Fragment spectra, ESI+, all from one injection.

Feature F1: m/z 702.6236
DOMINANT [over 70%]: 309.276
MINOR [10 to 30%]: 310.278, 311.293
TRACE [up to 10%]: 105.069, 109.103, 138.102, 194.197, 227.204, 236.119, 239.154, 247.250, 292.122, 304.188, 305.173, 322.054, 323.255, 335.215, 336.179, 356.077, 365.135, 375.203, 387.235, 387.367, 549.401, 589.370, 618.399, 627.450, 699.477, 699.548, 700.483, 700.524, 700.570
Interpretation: Tentative composition C41H84NO7+. This ion alone may not settle the call. tR 656 s.

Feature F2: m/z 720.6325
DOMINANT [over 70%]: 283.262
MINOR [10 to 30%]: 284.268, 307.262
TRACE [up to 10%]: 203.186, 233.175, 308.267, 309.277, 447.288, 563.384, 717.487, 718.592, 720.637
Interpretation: [M+NH4]+ of C41H82O8; a weak lead is CCCCCCCCCCCCCCCC(=O)OCCOCCOCCOCCOCCOCCOCCCCCCCCCCCCC or something close to it. Confidence 0.61. tR 660 s.
Fragment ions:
720.637 = precursor
309.277 = C20H37O2+
307.262 = C20H35O2+
283.262 = C18H35O2+
233.175 = C12H25O4+
Chance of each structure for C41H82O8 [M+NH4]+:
CCCCCCCCCCCCCCCC(=O)OCCOCCOCCOCCOCCOCCOCCCCCCCCCCCCC: 0.61
other: 0.39

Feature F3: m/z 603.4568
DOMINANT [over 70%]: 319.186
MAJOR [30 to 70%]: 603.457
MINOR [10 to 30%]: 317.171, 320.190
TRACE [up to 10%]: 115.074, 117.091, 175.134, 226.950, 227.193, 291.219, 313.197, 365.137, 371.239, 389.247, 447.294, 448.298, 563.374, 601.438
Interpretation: Tentative composition C35H64NaO6+. Confidence 0.60. tR 660 s.
Fragment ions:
603.457 = precursor
371.239 = C18H36NaO6+
319.186 = C17H28NaO4+
317.171 = C17H26NaO4+
117.091 = C6H13O2+
Chance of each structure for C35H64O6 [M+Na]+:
Giganin, CCCCCCCCCCCCCCC(O)C(O)CCC=CCCC(O)CCCCCC(O)CC1=CC(C)OC1=O: 0.10
Murisolin, CCCCCCCCCCCCC(O)C1CCC(C(O)CCCCCCCCCCC(O)CC2=CC(C)OC2=O)O1: 0.05
CCCCCCCCCCCCCCC(O)C1CC(O)C(CCCCCCCCCC(O)CC2=CC(C)OC2=O)O1: 0.04
Corossoline, CCCCCCCCCCCCC(O)C1CCC(C(O)CCCCC(O)CCCCCCCC2=CC(C)OC2=O)O1: 0.04
Longifolicin, CCCCCCCCCCCCCCC(O)C1CCC(C(O)CCC(O)CCCCCCCC2=CC(C)OC2=O)O1: 0.03
other: 0.74

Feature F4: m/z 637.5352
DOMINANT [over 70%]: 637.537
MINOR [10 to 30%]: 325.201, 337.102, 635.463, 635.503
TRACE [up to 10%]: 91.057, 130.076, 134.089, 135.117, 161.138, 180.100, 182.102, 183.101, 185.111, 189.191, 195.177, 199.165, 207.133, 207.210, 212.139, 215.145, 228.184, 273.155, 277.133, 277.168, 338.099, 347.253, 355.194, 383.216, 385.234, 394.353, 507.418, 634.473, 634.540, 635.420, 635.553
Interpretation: Tentative composition C39H73O6+. This scan alone may not settle the call. tR 660 s.

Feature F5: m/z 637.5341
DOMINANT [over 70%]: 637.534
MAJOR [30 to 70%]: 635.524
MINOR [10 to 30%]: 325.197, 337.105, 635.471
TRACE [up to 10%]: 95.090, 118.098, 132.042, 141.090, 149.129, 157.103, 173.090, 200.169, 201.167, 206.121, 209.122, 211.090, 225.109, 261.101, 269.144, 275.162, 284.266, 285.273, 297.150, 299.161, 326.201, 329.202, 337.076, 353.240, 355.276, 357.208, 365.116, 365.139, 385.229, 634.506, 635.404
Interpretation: Tentative composition C37H74NaO6+. This ion alone may not settle the call. tR 662 s.

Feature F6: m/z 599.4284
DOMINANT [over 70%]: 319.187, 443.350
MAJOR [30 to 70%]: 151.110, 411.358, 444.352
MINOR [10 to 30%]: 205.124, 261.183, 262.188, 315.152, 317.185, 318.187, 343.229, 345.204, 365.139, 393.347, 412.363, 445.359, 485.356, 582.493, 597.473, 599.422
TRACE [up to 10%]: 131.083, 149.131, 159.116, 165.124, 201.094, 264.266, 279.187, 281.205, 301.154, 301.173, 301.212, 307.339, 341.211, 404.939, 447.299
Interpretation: Fragments with one fitting formula: 159.116 C12H15+. tR 662 s.

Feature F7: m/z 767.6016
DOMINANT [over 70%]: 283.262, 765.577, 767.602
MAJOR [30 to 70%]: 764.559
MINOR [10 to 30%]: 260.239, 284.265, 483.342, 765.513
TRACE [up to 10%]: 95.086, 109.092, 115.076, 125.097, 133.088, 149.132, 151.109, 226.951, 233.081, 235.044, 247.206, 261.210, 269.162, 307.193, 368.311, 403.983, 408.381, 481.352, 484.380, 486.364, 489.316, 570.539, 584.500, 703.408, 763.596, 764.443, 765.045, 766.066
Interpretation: Tentative composition C45H83O9+. tR 668 s.

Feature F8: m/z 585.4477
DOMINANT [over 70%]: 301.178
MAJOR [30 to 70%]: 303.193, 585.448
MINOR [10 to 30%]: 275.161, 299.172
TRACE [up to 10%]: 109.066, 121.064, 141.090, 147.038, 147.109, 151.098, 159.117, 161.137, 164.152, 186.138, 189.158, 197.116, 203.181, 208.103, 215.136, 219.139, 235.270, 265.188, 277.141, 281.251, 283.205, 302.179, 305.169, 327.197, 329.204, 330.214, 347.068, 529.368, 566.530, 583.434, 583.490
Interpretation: Tentative composition C37H61O5+. This scan alone may not settle the call. Confidence 0.81. tR 669 s.
Fragment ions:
585.448 = precursor
301.178 = C19H25O3+
283.205 = C20H27O+
277.141 = C16H21O4+
197.116 = C11H17O3+
159.117 = C12H15+
141.090 = C8H13O2+
121.064 = C8H9O+

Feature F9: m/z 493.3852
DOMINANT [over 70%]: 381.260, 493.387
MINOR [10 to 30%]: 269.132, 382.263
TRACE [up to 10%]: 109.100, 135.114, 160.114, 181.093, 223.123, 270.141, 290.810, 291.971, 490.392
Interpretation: Ion C28H54NaO5+, likely [M+Na]+ of C28H54O5; structure open. This scan alone may not settle the call. Confidence 0.89. tR 670 s.
Fragment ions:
493.387 = precursor
381.260 = C20H38NaO5+

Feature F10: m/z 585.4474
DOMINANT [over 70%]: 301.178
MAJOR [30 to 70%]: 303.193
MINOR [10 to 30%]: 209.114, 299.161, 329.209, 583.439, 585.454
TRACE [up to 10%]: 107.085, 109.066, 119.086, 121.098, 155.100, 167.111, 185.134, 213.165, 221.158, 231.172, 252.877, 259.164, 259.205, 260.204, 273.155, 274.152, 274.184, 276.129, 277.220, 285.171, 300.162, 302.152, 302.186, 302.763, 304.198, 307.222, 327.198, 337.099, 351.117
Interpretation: Tentative composition C37H61O5+. This scan alone may not settle the call. Confidence 0.76. tR 670 s.
Fragment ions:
585.454 = precursor
329.209 = C21H29O3+
303.193 = C19H27O3+
301.178 = C19H25O3+
259.205 = C18H27O+
231.172 = C16H23O+
119.086 = C9H11+
107.085 = C8H11+

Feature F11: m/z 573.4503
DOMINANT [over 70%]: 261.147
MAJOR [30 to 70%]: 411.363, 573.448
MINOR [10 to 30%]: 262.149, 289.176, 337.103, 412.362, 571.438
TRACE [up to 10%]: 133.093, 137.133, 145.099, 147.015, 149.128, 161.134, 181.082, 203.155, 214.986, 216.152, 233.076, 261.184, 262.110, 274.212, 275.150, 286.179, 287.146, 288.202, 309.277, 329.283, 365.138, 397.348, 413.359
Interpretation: Composition C36H61O5+; not identified further. This scan alone may not settle the call. Confidence 0.92. tR 670 s.
Fragment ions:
573.448 = precursor
411.363 = C29H47O+
261.184 = C17H25O2+
261.147 = C16H21O3+

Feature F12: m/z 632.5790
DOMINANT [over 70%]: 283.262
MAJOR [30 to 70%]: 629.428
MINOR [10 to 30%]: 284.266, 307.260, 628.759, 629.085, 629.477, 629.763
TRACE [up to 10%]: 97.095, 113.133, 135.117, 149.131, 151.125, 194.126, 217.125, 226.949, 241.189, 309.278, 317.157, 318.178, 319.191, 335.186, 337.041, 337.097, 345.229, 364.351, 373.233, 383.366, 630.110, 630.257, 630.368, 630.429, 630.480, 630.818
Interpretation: Tentative composition C37H78NO6+. Some main peaks are unassigned, so the spectrum may be mixed. tR 671 s.

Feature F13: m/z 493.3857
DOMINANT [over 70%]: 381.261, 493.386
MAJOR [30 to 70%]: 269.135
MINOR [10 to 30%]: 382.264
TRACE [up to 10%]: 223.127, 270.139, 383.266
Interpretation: Ion C28H54NaO5+, likely [M+Na]+ of C28H54O5; structure open. This scan alone may not settle the call. Confidence 0.85. tR 671 s.
Fragment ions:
493.386 = precursor
381.261 = C20H38NaO5+
269.135 = C12H22NaO5+

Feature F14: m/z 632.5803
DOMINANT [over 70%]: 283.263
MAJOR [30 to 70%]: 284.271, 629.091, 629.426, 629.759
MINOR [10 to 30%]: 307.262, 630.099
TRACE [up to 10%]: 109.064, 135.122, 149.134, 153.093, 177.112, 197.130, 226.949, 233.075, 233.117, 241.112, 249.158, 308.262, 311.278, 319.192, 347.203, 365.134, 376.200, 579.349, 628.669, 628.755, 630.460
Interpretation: Tentative composition C37H78NO6+. Confidence 0.62. tR 675 s.
Fragment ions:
307.262 = C20H35O2+
283.263 = C18H35O2+
Chance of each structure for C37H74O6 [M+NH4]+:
CCCCCCCCCCCCCCCC(=O)OCCOCCOCCOCCOCCCCCCCCCCCCC: 0.49
other: 0.51

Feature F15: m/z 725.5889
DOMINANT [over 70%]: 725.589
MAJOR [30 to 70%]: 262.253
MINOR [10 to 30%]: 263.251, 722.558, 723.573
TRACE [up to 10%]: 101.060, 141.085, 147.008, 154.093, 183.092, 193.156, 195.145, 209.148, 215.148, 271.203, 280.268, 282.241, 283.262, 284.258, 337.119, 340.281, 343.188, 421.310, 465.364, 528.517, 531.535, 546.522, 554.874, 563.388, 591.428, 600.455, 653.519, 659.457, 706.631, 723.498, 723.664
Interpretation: Tentative composition C41H82NaO8+. This ion alone may not settle the call. tR 676 s.

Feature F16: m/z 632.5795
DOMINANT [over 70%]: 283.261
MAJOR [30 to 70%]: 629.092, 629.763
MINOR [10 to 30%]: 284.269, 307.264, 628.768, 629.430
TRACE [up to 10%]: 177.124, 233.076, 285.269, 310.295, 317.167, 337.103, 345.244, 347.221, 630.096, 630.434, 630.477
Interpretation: Tentative composition C37H78NO6+. tR 676 s.

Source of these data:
Organism or sample type: Homo sapiens
MS platform: maXis
Study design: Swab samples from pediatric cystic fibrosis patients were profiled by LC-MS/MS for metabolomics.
Clinical group: pediatric cystic fibrosis
Method: maXis LC-MS/MS
Study: Pediatric CF samples
